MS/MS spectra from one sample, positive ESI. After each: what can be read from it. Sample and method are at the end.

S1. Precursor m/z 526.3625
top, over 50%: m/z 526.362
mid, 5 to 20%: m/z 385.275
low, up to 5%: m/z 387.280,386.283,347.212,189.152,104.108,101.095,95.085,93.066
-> The ion is C25H52NO10+. This scan alone may not settle the call. RT 887 s.

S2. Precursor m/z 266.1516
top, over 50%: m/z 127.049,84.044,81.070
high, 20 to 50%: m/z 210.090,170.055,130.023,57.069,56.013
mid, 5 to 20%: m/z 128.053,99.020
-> Likely formula C13H19N3O3 ([M+H]+, ion C13H20N3O3+). This scan alone may not settle the call. Confidence 0.76. RT 890 s.
Annotated peaks: 56.013 C2H2NO+; 57.069 C4H9+; 81.070 C6H9+; 84.044 C4H6NO+; 127.049 C5H7N2O2+

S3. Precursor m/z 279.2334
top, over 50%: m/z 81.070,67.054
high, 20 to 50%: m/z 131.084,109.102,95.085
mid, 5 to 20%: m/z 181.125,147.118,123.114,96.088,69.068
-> The ion is C18H31O2+. Class: Fatty Acyls. This scan alone may not settle the call. Confidence 0.98. RT 894 s.
Annotated peaks: 67.054 C5H7+; 81.070 C6H9+; 95.085 C7H11+; 147.118 C11H15+

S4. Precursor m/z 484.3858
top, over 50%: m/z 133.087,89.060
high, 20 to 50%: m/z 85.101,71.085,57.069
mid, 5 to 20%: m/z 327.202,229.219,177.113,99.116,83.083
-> [M+NH4]+ of C24H50O8; a weak lead is CCCCCCCCCCOCCOCCOCCOCCOCCOCCOCCO or something close to it. Class: Organooxygen compounds. Confidence 0.66. RT 897 s.
Annotated peaks: 57.069 C4H9+; 71.085 C5H11+; 85.101 C6H13+; 89.060 C4H9O2+; 99.116 C7H15+; 133.087 C6H13O3+; 177.113 C8H17O4+; 327.202 C14H31O8+
Chance of each structure for C24H50O8 [M+NH4]+: CCCCCCCCCCOCCOCCOCCOCCOCCOCCOCCO 0.66; other 0.34

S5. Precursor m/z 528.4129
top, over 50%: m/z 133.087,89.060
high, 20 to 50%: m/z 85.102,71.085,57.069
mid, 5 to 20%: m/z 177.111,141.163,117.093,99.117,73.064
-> [M+NH4]+ of C26H54O9; a weak lead is CCCCCCCCCCOCCOCCOCCOCCOCCOCCOCCOCCO or something close to it. Confidence 0.70. RT 898 s.
Annotated peaks: 57.069 C4H9+; 71.085 C5H11+; 73.064 C4H9O+; 85.102 C6H13+; 89.060 C4H9O2+; 99.117 C7H15+; 133.087 C6H13O3+; 141.163 C10H21+; 177.111 C8H17O4+
Chance of each structure for C26H54O9 [M+NH4]+: CCCCCCCCCCOCCOCCOCCOCCOCCOCCOCCOCCO 0.70; other 0.30

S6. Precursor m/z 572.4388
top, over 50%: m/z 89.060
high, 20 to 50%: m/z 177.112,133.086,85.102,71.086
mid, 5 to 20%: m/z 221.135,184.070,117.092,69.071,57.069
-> [M+NH4]+ of C28H58O10; a weak lead is CCCCCCCCCCOCCOCCOCCOCCOCCOCCOCCOCCOCCO or something close to it. Class: Organooxygen compounds. Confidence 0.51. RT 898 s.
Annotated peaks: 57.069 C4H9+; 69.071 C5H9+; 71.086 C5H11+; 85.102 C6H13+; 89.060 C4H9O2+; 133.086 C6H13O3+; 177.112 C8H17O4+
Chance of each structure for C28H58O10 [M+NH4]+: CCCCCCCCCCOCCOCCOCCOCCOCCOCCOCCOCCOCCO 0.51; CC(C)CCCCCCCOCCOCCOCCOCCOCCOCCOCCOCCOCCO 0.04; other 0.45

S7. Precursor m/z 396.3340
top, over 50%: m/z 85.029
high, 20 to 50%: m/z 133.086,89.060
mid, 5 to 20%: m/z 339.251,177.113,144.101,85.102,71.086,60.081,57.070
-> Best ion formula, uncertain: C20H46NO6+. The call may need more than this one scan. Confidence 0.54. RT 900 s.
Annotated peaks: 57.070 C4H9+; 71.086 C5H11+; 85.029 C4H5O2+; 85.102 C6H13+; 89.060 C4H9O2+; 133.086 C6H13O3+
Chance of each structure for C20H42O6 [M+NH4]+: 2-[2-[2-[2-(2-decoxyethoxy)ethoxy]ethoxy]ethoxy]ethanol, CCCCCCCCCCOCCOCCOCCOCCOCCO 0.25; CCCCC(C)CCCCOCCOCCOCCOCCOCCO 0.03; other 0.72

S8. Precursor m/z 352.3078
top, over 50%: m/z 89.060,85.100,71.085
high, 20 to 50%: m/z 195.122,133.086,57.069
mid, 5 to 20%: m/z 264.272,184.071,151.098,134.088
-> [M+NH4]+ of C18H38O5; a weak lead is 2-[2-[2-(2-decoxyethoxy)ethoxy]ethoxy]ethanol, CCCCCCCCCCOCCOCCOCCOCCO or something close to it. Class: Organooxygen compounds. Confidence 0.56. RT 902 s.
Annotated peaks: 57.069 C4H9+; 71.085 C5H11+; 85.100 C6H13+; 195.122 C8H19O5+
Chance of each structure for C18H38O5 [M+NH4]+: 2-[2-[2-(2-decoxyethoxy)ethoxy]ethoxy]ethanol, CCCCCCCCCCOCCOCCOCCOCCO 0.56; 2-[2-[2-[2-(8-methylnonoxy)ethoxy]ethoxy]ethoxy]ethanol, CC(C)CCCCCCCOCCOCCOCCOCCO 0.08; other 0.36

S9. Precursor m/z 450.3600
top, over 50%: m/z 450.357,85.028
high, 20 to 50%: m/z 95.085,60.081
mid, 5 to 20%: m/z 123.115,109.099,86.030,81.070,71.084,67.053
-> Candidate ion formulas, none certain: C27H48NO4+ (48% of fragment height). By mass alone: 95.085 C7H11+, 85.028 C4H5O2+, 81.070 C6H9+, 60.081 C3H10N+. Often a marker: 85.028 (the acylcarnitine marker); isomers are possible. RT 916 s.

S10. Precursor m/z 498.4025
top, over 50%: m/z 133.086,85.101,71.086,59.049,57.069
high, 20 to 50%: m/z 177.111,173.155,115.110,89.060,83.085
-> Best ion formula, uncertain: C25H56NO8+. Confidence 0.69. RT 916 s.
Annotated peaks: 57.069 C4H9+; 59.049 C3H7O+; 71.086 C5H11+; 83.085 C6H11+; 85.101 C6H13+; 89.060 C4H9O2+; 133.086 C6H13O3+; 177.111 C8H17O4+
Chance of each structure for C25H52O8 [M+NH4]+: CCCCCCCCCCCOCCOCCOCCOCCOCCOCCOCCO 0.29; CCCCCCCCCCOCC(C)OCCOCCOCCOCCOCCOCCO 0.15; other 0.56

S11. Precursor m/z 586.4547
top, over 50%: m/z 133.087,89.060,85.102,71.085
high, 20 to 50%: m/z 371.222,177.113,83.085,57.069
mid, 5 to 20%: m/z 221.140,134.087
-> [M+NH4]+ of C29H60O10; a weak lead is CCCCCCCCCCCOCCOCCOCCOCCOCCOCCOCCOCCOCCO or something close to it. Class: Organooxygen compounds. Confidence 0.59. RT 917 s.
Annotated peaks: 57.069 C4H9+; 71.085 C5H11+; 83.085 C6H11+; 85.102 C6H13+; 89.060 C4H9O2+; 177.113 C8H17O4+; 221.140 C13H19NO2+•
Chance of each structure for C29H60O10 [M+NH4]+: CCCCCCCCCCCOCCOCCOCCOCCOCCOCCOCCOCCOCCO 0.59; other 0.41

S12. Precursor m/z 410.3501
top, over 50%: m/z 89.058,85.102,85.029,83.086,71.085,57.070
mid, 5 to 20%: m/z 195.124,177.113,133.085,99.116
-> By mass alone: 99.116 C7H15+, 85.102 C6H13+, 85.029 C4H5O2+, 83.086 C6H11+, 71.085 C5H11+, 57.070 C4H9+. RT 918 s.

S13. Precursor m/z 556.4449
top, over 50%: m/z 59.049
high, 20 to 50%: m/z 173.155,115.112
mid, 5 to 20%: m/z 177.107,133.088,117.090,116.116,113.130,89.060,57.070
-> [M+NH4]+ of C28H58O9; a weak lead is Octaethylene glycol monododecyl ether, CCCCCCCCCCCCOCCOCCOCCOCCOCCOCCOCCOCCO or something close to it. This scan alone may not settle the call. Confidence 0.70. RT 932 s.
Annotated peaks: 57.070 C4H9+; 59.049 C3H7O+; 89.060 C4H9O2+; 115.112 C7H15O+; 117.090 C6H13O2+
Chance of each structure for C28H58O9 [M+NH4]+: Octaethylene glycol monododecyl ether, CCCCCCCCCCCCOCCOCCOCCOCCOCCOCCOCCOCCO 0.70; other 0.30

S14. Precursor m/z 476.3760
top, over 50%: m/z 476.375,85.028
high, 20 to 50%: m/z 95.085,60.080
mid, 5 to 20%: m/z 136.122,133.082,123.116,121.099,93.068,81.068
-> Best ion formula, uncertain: C29H50NO4+. Class: Fatty Acyls. This scan alone may not settle the call. Confidence 0.86. RT 935 s.
Annotated peaks: 60.080 C3H10N+; 85.028 C4H5O2+; 95.085 C7H11+; 476.375 C29H50NO4+ precursor

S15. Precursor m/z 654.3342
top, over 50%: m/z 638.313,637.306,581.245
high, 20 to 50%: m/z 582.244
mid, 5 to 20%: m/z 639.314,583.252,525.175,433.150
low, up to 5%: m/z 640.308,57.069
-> Best ion formula, uncertain: C33H54NO8P2+. The call may need more than this one scan. Confidence 0.64. RT 968 s.
Annotated peaks: 581.245 C29H43O8P2+; 637.306 C33H51O8P2+; 638.313 C33H52O8P2+•
Chance of each structure for C33H50O8P2 [M+NH4]+: CC(C)(C)c1ccc(OP2(=O)OCC3(CO2)COP(=O)(Oc2ccc(C(C)(C)C)cc2C(C)(C)C)OC3)c(C(C)(C)C)c1 0.30; other 0.70

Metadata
Species: Homo sapiens
MS platform: 6545 Q-TOF LC/MS
Run details: material: lung cancer cell lysate; strain: A549
Dataset: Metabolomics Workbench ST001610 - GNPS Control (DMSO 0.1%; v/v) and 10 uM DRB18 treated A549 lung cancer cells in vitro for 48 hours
